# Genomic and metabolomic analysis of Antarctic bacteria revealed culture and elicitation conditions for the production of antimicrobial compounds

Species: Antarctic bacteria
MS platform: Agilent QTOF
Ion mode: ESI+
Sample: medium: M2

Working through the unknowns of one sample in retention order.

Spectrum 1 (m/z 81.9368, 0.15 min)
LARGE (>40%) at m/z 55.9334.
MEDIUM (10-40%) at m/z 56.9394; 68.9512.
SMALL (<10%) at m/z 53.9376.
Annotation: Reads as inorganic or metal-containing ion. (p = 0.80)

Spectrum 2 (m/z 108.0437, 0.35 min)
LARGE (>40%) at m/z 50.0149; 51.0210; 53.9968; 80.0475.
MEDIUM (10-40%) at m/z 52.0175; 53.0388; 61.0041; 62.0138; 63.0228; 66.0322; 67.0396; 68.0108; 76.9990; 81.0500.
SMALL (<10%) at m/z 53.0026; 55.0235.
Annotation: Ion C6H6NO+, likely [M+H]+ of C6H5NO; structure open. (p = 0.87).
Peaks:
  53.0026: C3HO+ loss of C3H5N
  53.0388: C4H5+ loss of C2HNO
  53.9968: C2NO+ loss of C4H6
  63.0228: C5H3+ loss of CH3NO
  66.0322: C4H4N+ loss of C2H2O

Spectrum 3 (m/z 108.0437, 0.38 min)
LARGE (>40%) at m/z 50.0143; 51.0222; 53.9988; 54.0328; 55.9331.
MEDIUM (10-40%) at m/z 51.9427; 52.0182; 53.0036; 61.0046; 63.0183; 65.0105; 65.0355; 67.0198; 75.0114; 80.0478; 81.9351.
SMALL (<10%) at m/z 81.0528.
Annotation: Ion C6H6NO+, likely [M+H]+ of C6H5NO; structure open. (p = 0.88).
Peaks:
  51.0222: C4H3+ loss of C2H3NO
  53.0036: C3HO+ loss of C3H5N
  53.9988: C2NO+ loss of C4H6
  54.0328: C3H4N+ loss of C3H2O
  80.0478: C5H6N+ loss of CO

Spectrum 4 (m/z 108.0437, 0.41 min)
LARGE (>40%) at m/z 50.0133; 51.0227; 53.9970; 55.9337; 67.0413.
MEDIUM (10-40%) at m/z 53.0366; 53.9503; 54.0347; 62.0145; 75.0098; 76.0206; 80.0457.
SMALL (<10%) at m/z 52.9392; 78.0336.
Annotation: Ion C6H6NO+, likely [M+H]+ of C6H5NO; structure open. (p = 0.89).
Peaks:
  51.0227: C4H3+ loss of C2H3NO
  53.9970: C2NO+ loss of C4H6
  54.0347: C3H4N+ loss of C3H2O
  78.0336: C5H4N+ loss of CH2O

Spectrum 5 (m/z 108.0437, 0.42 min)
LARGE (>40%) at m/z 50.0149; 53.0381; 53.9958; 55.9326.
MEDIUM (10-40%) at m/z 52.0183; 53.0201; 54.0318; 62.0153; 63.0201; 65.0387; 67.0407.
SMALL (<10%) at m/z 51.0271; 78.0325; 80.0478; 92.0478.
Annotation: Ion C6H6NO+, likely [M+H]+ of C6H5NO; structure open. (p = 0.87).
Peaks:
  52.0183: C3H2N+ loss of C3H4O
  53.0381: C4H5+ loss of C2HNO
  53.9958: C2NO+ loss of C4H6
  65.0387: C5H5+ loss of HNCO
  78.0325: C5H4N+ loss of CH2O
  80.0478: C5H6N+ loss of CO

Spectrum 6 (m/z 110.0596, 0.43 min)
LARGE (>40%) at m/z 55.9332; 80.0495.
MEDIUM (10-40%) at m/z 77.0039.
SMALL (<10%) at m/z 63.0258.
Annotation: Ion C6H8NO+, likely [M+H]+ of C6H7NO; structure open. Some main peaks are unassigned, so the spectrum may be mixed.

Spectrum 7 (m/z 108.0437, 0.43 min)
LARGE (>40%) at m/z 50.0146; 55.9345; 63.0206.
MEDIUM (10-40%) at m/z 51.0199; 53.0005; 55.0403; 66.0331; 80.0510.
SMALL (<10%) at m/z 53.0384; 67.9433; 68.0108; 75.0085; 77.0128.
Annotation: Ion C6H6NO+, likely [M+H]+ of C6H5NO; structure open. A better scan would help confirm this. (p = 0.91).
Peaks:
  53.0005: C3HO+ loss of C3H5N
  53.0384: C4H5+ loss of C2HNO
  66.0331: C4H4N+ loss of C2H2O

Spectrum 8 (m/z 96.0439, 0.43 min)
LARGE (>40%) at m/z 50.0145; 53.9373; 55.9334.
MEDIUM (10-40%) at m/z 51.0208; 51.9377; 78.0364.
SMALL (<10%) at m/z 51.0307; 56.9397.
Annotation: Best ion formula, uncertain: C5H6NO+. Some main peaks are unassigned, so the spectrum may be mixed.
